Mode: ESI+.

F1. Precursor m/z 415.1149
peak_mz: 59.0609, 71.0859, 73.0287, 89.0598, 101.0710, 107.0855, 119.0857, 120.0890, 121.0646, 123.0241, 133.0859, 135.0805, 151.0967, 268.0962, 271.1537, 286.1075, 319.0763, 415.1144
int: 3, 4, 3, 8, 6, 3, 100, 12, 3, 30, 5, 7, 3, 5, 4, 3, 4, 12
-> Candidate ion formulas, none certain: C20H19N2O8+ 0.12. By mass alone: 119.0857 C9H11+, 101.0710 C4H9N2O+, 89.0598 C4H9O2+. Elutes at 326 s.

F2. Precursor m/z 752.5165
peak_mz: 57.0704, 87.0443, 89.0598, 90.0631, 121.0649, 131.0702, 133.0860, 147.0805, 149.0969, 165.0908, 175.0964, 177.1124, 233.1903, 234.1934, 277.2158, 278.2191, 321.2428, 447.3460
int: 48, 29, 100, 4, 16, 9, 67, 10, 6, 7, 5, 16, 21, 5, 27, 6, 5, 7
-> Likely CC(C)(C)CC(C)(C)c1ccc(OCCOCCOCCOCCOCCOCCOCCOCCOCCOCCOCCOCCO)cc1 (C38H70O13, [M+NH4]+). Class: Benzene and substituted derivatives. Elutes at 311 s.
Annotated peaks: 321.2428: C20H33O3+; 277.2158: C18H29O2+; 233.1903: C16H25O+; 177.1124: C8H17O4+; 175.0964: C8H15O4+; 165.0908: C10H13O2+; 149.0969: C10H13O+; 147.0805: C10H11O+; 133.0860: C6H13O3+; 131.0702: C6H11O3+; 121.0649: C8H9O+; 89.0598: C4H9O2+; 87.0443: C4H7O2+; 57.0704: C4H9+
Possible structures for C38H70O13 [M+NH4]+ (probability): 75% CC(C)(C)CC(C)(C)c1ccc(OCCOCCOCCOCCOCCOCCOCCOCCOCCOCCOCCOCCO)cc1; 4% CCCCCCCCc1ccc(OCCOCCOCCOCCOCCOCCOCCOCCOCCOCCOCCOCCO)cc1; 21% none of these

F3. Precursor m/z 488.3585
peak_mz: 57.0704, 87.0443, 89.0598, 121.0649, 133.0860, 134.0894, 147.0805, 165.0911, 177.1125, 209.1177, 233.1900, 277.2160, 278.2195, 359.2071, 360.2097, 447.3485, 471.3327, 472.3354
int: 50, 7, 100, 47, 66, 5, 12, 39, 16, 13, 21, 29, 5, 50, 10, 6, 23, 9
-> Likely CC(C)(C)CC(C)(C)c1ccc(OCCOCCOCCOCCOCCOCCO)cc1 (C26H46O7, [M+NH4]+). Class: Benzene and substituted derivatives. Elutes at 313 s.
Annotated peaks: 471.3327: C26H47O7+ (loss of NH3); 359.2071: C18H31O7+; 233.1900: C16H25O+; 209.1177: C12H17O3+; 165.0911: C10H13O2+; 147.0805: C10H11O+; 121.0649: C8H9O+; 87.0443: C4H7O2+; 57.0704: C4H9+
Possible structures for C26H46O7 [M+NH4]+ (probability): 78% CC(C)(C)CC(C)(C)c1ccc(OCCOCCOCCOCCOCCOCCO)cc1; 22% none of these

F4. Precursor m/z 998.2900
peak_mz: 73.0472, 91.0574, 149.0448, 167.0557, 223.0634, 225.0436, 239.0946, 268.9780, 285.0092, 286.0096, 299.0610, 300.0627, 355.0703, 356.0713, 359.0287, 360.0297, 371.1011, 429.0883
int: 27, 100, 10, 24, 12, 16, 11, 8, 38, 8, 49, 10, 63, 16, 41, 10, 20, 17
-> Likely siloxane background ion. Elutes at 326 s.

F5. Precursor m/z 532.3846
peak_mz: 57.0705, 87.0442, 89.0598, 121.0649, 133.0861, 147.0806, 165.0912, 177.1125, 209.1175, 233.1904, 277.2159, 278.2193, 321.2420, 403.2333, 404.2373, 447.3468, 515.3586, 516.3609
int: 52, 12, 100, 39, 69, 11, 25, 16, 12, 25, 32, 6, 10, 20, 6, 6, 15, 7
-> Likely CC(C)(C)CC(C)(C)c1ccc(OCCOCCOCCOCCOCCOCCOCCO)cc1 (C28H50O8, [M+NH4]+). Class: Benzene and substituted derivatives. Elutes at 313 s.
Annotated peaks: 515.3586: C28H51O8+ (loss of NH3); 403.2333: C20H35O8+; 277.2159: C18H29O2+; 233.1904: C16H25O+; 209.1175: C12H17O3+; 165.0912: C10H13O2+; 147.0806: C10H11O+; 121.0649: C8H9O+; 87.0442: C4H7O2+; 57.0705: C4H9+
Possible structures for C28H50O8 [M+NH4]+ (probability): 76% CC(C)(C)CC(C)(C)c1ccc(OCCOCCOCCOCCOCCOCCOCCO)cc1; 24% none of these

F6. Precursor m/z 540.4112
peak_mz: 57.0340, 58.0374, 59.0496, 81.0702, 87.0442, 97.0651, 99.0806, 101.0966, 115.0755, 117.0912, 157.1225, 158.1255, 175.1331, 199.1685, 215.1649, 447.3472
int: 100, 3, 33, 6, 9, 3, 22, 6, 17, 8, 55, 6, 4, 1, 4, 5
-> Ion C27H58NO9+, likely [M+NH4]+ of C27H54O9; structure open. Class: Organooxygen compounds. Elutes at 302 s.
Annotated peaks: 215.1649: C12H23O3+; 157.1225: C9H17O2+; 117.0912: C6H13O2+; 115.0755: C6H11O2+; 101.0966: C6H13O+; 99.0806: C6H11O+; 87.0442: C4H7O2+; 81.0702: C6H9+; 59.0496: C3H7O+; 57.0340: C3H5O+
Possible structures for C27H54O9 [M+NH4]+ (probability): 19% C=CCOCC(C)OCC(C)OCC(C)OCC(C)OCC(C)OCC(C)OCC(C)OCC(C)O (in silico); 3% C=CCOC(C)COC(C)COC(C)COC(C)COC(C)COC(C)COC(C)COC(C)CO (in silico); 78% none of these

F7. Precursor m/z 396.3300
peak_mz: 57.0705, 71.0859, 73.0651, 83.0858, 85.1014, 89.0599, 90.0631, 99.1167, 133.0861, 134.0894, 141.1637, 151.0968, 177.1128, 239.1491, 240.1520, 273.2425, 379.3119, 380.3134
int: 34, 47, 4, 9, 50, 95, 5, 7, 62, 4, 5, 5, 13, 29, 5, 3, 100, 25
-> The ion is C20H46NO6+. Class: Organooxygen compounds. Elutes at 303 s.
Annotated peaks: 239.1491: C10H23O6+; 177.1128: C8H17O4+; 151.0968: C6H15O4+; 141.1637: C10H21+; 133.0861: C6H13O3+; 99.1167: C7H15+; 89.0599: C4H9O2+; 85.1014: C6H13+; 83.0858: C6H11+; 71.0859: C5H11+; 57.0705: C4H9+

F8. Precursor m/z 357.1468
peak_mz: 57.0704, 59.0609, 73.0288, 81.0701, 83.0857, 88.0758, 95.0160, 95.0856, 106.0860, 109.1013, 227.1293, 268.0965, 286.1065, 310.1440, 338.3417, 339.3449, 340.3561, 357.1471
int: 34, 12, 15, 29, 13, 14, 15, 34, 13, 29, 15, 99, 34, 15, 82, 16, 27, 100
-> By mass alone: 109.1013 C8H13+, 106.0860 C4H12NO2+, 95.0856 C7H11+, 88.0758 C4H10NO+, 83.0857 C6H11+, 81.0701 C6H9+, 73.0288 C3H5O2+, 59.0609 C2H7N2+, 57.0704 C4H9+. Elutes at 317 s.

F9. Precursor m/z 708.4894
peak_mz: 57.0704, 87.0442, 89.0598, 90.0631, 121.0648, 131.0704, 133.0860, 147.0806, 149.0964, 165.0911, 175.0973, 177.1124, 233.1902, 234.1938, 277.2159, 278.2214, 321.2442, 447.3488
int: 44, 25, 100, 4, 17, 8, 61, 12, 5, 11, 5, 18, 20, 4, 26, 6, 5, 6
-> Likely Octoxynol-11, CC(C)(C)CC(C)(C)c1ccc(OCCOCCOCCOCCOCCOCCOCCOCCOCCOCCOCCO)cc1 (C36H66O12, [M+NH4]+). Class: Benzene and substituted derivatives. Elutes at 312 s.
Annotated peaks: 321.2442: C20H33O3+; 277.2159: C18H29O2+; 233.1902: C16H25O+; 177.1124: C8H17O4+; 175.0973: C8H15O4+; 165.0911: C10H13O2+; 149.0964: C10H13O+; 147.0806: C10H11O+; 133.0860: C6H13O3+; 131.0704: C6H11O3+; 121.0648: C8H9O+; 89.0598: C4H9O2+; 87.0442: C4H7O2+; 57.0704: C4H9+
Possible structures for C36H66O12 [M+NH4]+ (probability): 76% Octoxynol-11, CC(C)(C)CC(C)(C)c1ccc(OCCOCCOCCOCCOCCOCCOCCOCCOCCOCCOCCO)cc1; 3% CCCCCCCCc1ccc(OCCOCCOCCOCCOCCOCCOCCOCCOCCOCCOCCO)cc1; 21% none of these

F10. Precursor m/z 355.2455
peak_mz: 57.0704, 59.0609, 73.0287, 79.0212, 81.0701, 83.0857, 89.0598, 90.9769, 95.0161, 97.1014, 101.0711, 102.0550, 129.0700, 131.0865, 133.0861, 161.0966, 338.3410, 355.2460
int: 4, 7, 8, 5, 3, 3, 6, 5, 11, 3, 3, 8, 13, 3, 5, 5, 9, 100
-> By mass alone: 131.0865 C10H11+, 129.0700 C10H9+, 102.0550 C4H8NO2+, 101.0711 C4H9N2O+, 97.1014 C7H13+, 89.0598 C4H9O2+, 83.0857 C6H11+, 81.0701 C6H9+, 73.0287 C3H5O2+, 59.0609 C2H7N2+, 57.0704 C4H9+. Commonly read as 89.0598 (polyethylene glycol unit), though other structures fit. Elutes at 320 s.

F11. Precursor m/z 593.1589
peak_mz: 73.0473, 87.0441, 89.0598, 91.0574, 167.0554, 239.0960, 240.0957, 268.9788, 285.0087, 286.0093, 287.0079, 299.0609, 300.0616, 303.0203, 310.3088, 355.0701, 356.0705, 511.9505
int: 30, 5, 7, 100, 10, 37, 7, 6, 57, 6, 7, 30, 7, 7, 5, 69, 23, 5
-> Likely siloxane background ion. Elutes at 317 s.

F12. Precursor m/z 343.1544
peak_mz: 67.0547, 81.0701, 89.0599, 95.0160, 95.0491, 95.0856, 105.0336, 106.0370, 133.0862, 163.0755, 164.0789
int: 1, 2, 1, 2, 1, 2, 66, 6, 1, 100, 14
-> Tentatively Di(propylene glycol) dibenzoate, CC(COCC(C)OC(=O)c1ccccc1)OC(=O)c1ccccc1 (C20H22O5, [M+H]+). Class: Benzene and substituted derivatives. Elutes at 315 s.
Annotated peaks: 163.0755: C10H11O2+; 105.0336: C7H5O+
Possible structures for C20H22O5 [M+H]+ (probability): 61% Di(propylene glycol) dibenzoate, CC(COCC(C)OC(=O)c1ccccc1)OC(=O)c1ccccc1; 11% 2-(2-benzoyloxypropoxy)propyl benzoate, CC(COC(=O)c1ccccc1)OCC(C)OC(=O)c1ccccc1; 10% 3-(3-benzoyloxypropoxy)propyl benzoate, O=C(OCCCOCCCOC(=O)c1ccccc1)c1ccccc1; 9% 2-(1-benzoyloxypropan-2-yloxy)propyl benzoate, CC(COC(=O)c1ccccc1)OC(C)COC(=O)c1ccccc1; 9% none of these

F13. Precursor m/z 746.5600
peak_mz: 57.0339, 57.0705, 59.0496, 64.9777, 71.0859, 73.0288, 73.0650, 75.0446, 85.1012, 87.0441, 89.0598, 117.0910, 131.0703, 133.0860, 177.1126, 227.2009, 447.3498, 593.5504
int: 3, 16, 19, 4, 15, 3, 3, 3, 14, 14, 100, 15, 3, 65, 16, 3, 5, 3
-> Ion C37H80NO13+, likely [M+NH4]+ of C37H76O13; structure open. Class: Organooxygen compounds. Elutes at 327 s.
Annotated peaks: 177.1126: C8H17O4+; 133.0860: C6H13O3+; 117.0910: C6H13O2+; 89.0598: C4H9O2+; 87.0441: C4H7O2+; 85.1012: C6H13+; 71.0859: C5H11+; 59.0496: C3H7O+; 57.0705: C4H9+
Possible structures for C37H76O13 [M+NH4]+ (probability): 46% CCCCCCCCCCCCCOCCOCCOCCOCCOCCOCCOCCOCCOCCOCCOCCOCCO; 4% CC(C)CCCCCCCCCCOCCOCCOCCOCCOCCOCCOCCOCCOCCOCCOCCOCCO; 50% none of these

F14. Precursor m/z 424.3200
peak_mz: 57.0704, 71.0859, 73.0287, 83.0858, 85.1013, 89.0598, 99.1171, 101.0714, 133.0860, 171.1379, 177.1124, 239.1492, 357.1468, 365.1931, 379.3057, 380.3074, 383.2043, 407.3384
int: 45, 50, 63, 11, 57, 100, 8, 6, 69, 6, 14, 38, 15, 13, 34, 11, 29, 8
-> By mass alone: 101.0714 C4H9N2O+, 99.1171 C7H15+, 89.0598 C4H9O2+, 85.1013 C6H13+, 83.0858 C6H11+, 73.0287 C3H5O2+, 71.0859 C5H11+, 57.0704 C4H9+. Commonly read as 89.0598 (polyethylene glycol unit), though other structures fit. Elutes at 320 s.

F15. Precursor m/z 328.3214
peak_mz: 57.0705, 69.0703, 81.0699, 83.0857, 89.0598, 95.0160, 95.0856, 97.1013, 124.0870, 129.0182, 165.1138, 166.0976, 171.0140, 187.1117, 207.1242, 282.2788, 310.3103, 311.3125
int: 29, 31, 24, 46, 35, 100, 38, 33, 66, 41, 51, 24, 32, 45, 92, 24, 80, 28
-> Ion formula probably C20H42NO2+. Elutes at 324 s.

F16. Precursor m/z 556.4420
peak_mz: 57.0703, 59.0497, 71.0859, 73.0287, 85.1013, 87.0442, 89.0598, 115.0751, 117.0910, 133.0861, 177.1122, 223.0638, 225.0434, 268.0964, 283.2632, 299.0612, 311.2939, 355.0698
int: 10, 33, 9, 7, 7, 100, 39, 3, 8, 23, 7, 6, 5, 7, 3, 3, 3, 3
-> Tentatively Octaethylene glycol monododecyl ether, CCCCCCCCCCCCOCCOCCOCCOCCOCCOCCOCCOCCO or a related isomer (C28H58O9, [M+NH4]+). Class: Organooxygen compounds. Elutes at 326 s.
Annotated peaks: 177.1122: C8H17O4+; 133.0861: C6H13O3+; 117.0910: C6H13O2+; 89.0598: C4H9O2+; 87.0442: C4H7O2+; 85.1013: C6H13+; 73.0287: C3H5O2+; 71.0859: C5H11+; 59.0497: C3H7O+; 57.0703: C4H9+
Possible structures for C28H58O9 [M+NH4]+ (probability): 66% Octaethylene glycol monododecyl ether, CCCCCCCCCCCCOCCOCCOCCOCCOCCOCCOCCOCCO; 34% none of these

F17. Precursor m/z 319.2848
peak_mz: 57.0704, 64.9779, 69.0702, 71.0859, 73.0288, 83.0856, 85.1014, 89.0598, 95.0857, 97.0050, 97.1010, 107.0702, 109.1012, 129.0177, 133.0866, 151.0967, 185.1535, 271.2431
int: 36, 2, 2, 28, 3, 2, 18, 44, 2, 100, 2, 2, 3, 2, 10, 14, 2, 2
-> Tentatively Triethylene Glycol Monododecyl Ether, CCCCCCCCCCCCOCCOCCOCCO or a related isomer (C18H38O4, [M+H]+). Class: Organooxygen compounds. Elutes at 328 s.
Annotated peaks: 151.0967: C6H15O4+; 85.1014: C6H13+; 71.0859: C5H11+; 57.0704: C4H9+
Possible structures for C18H38O4 [M+H]+ (probability): 50% Triethylene Glycol Monododecyl Ether, CCCCCCCCCCCCOCCOCCOCCO; 50% none of these

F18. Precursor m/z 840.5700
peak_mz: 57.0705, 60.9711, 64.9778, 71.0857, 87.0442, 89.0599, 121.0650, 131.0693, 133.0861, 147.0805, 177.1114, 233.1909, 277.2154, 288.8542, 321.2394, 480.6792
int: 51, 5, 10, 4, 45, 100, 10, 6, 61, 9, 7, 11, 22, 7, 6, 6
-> Likely Triton X-100.14, CC(C)(C)CC(C)(C)c1ccc(OCCOCCOCCOCCOCCOCCOCCOCCOCCOCCOCCOCCOCCOCCO)cc1 (C42H78O15, [M+NH4]+). Class: Benzene and substituted derivatives. Elutes at 312 s.
Annotated peaks: 277.2154: C18H29O2+; 233.1909: C16H25O+; 177.1114: C8H17O4+; 147.0805: C10H11O+; 133.0861: C6H13O3+; 131.0693: C6H11O3+; 121.0650: C8H9O+; 89.0599: C4H9O2+; 87.0442: C4H7O2+; 71.0857: C5H11+; 57.0705: C4H9+
Possible structures for C42H78O15 [M+NH4]+ (probability): 76% Triton X-100.14, CC(C)(C)CC(C)(C)c1ccc(OCCOCCOCCOCCOCCOCCOCCOCCOCCOCCOCCOCCOCCOCCO)cc1; 3% CCCCCCCCc1ccc(OCCOCCOCCOCCOCCOCCOCCOCCOCCOCCOCCOCCOCCOCCO)cc1; 21% none of these

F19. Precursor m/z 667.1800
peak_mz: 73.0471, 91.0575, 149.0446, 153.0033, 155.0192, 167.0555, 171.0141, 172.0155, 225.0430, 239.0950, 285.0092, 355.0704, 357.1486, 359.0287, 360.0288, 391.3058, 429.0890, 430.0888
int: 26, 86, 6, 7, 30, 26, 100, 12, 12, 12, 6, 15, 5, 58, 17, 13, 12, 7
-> Likely siloxane background ion. Elutes at 317 s.

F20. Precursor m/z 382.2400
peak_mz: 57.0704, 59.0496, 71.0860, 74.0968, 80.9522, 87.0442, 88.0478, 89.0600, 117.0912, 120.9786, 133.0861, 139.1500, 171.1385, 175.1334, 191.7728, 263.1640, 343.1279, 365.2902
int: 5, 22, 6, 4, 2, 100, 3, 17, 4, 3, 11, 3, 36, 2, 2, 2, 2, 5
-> By mass alone: 89.0600 C4H9O2+, 87.0442 C4H7O2+, 71.0860 C5H11+, 59.0496 C3H7O+. Commonly read as 89.0600 (polyethylene glycol unit), though other structures fit. Elutes at 299 s.

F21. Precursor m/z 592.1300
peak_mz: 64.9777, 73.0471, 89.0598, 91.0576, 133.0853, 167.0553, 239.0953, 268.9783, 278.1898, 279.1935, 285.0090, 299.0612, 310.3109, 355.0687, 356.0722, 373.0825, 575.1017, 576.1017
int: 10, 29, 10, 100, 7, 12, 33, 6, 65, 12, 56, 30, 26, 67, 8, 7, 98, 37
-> Precursor loses NH3 to 575.1017. By mass alone: 89.0598 C4H9O2+. Elutes at 326 s.

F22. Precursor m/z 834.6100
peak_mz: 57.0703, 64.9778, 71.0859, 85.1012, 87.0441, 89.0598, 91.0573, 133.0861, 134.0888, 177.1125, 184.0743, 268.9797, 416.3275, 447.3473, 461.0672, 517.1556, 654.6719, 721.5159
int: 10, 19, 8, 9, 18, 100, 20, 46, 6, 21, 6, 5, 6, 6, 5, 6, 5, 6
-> Tentatively CCCCCCCCCCCCCOCCOCCOCCOCCOCCOCCOCCOCCOCCOCCOCCOCCOCCOCCO or a related isomer (C41H84O15, [M+NH4]+). Elutes at 327 s.
Annotated peaks: 721.5159: C38H73O12+; 447.3473: C28H47O4+; 177.1125: C8H17O4+; 133.0861: C6H13O3+; 89.0598: C4H9O2+; 87.0441: C4H7O2+; 85.1012: C6H13+; 71.0859: C5H11+; 57.0703: C4H9+
Possible structures for C41H84O15 [M+NH4]+ (probability): 61% CCCCCCCCCCCCCOCCOCCOCCOCCOCCOCCOCCOCCOCCOCCOCCOCCOCCOCCO; 39% none of these

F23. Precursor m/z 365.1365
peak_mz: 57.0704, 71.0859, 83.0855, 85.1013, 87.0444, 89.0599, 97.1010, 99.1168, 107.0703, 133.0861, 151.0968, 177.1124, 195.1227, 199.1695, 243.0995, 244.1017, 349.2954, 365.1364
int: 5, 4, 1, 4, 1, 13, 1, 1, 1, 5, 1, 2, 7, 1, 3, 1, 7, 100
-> Tentatively Di(propylene glycol) dibenzoate, CC(COCC(C)OC(=O)c1ccccc1)OC(=O)c1ccccc1 or a related isomer (C20H22O5, [M+Na]+). Elutes at 315 s.
Annotated peaks: 365.1364: C20H22NaO5+ precursor; 243.0995: C13H16NaO3+; 151.0968: C6H15O4+; 107.0703: C4H11O3+; 99.1168: C7H15+; 97.1010: C7H13+; 87.0444: C4H7O2+; 85.1013: C6H13+; 83.0855: C6H11+; 71.0859: C5H11+; 57.0704: C4H9+
Possible structures for C20H22O5 [M+Na]+ (probability): 12% Di(propylene glycol) dibenzoate, CC(COCC(C)OC(=O)c1ccccc1)OC(=O)c1ccccc1; 5% 3-(3-benzoyloxypropoxy)propyl benzoate, O=C(OCCCOCCCOC(=O)c1ccccc1)c1ccccc1; 83% none of these

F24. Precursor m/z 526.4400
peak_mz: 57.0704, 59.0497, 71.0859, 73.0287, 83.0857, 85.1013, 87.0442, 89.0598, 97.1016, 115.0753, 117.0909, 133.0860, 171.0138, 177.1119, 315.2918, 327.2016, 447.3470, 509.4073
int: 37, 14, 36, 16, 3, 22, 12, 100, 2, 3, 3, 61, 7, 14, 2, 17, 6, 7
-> By mass alone: 89.0598 C4H9O2+, 87.0442 C4H7O2+, 85.1013 C6H13+, 73.0287 C3H5O2+, 71.0859 C5H11+, 59.0497 C3H7O+, 57.0704 C4H9+. Commonly read as 89.0598 (polyethylene glycol unit), though other structures fit. Elutes at 327 s.

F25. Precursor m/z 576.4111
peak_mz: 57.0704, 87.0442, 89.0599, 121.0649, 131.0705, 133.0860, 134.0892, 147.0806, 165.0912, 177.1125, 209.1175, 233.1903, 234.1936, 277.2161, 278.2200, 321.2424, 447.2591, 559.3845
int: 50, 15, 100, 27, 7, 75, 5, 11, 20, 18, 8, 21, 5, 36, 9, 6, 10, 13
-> Tentatively Anapoe-X-114, CC(C)(C)CC(C)(C)c1ccc(OCCOCCOCCOCCOCCOCCOCCOCCO)cc1 (C30H54O9, [M+NH4]+). Elutes at 313 s.
Annotated peaks: 559.3845: C30H55O9+ (loss of NH3); 447.2591: C22H39O9+; 277.2161: C18H29O2+; 233.1903: C16H25O+; 209.1175: C12H17O3+; 177.1125: C8H17O4+; 165.0912: C10H13O2+; 147.0806: C10H11O+; 133.0860: C6H13O3+; 131.0705: C6H11O3+; 121.0649: C8H9O+; 89.0599: C4H9O2+; 87.0442: C4H7O2+; 57.0704: C4H9+
Possible structures for C30H54O9 [M+NH4]+ (probability): 53% Anapoe-X-114, CC(C)(C)CC(C)(C)c1ccc(OCCOCCOCCOCCOCCOCCOCCOCCO)cc1; 11% CCCCCCCCc1ccc(OCCOCCOCCOCCOCCOCCOCCOCCO)cc1; 36% none of these

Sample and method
Mass spectrometer: Q Exactive
Preparation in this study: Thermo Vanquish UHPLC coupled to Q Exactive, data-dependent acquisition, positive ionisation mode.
Sample: material: standard mix; run type: standard; method: Q Exactive, Vanquish, DDA, positive mode
Title: cyclic peptide 94NPD2 - positive mode
Keywords: gnps
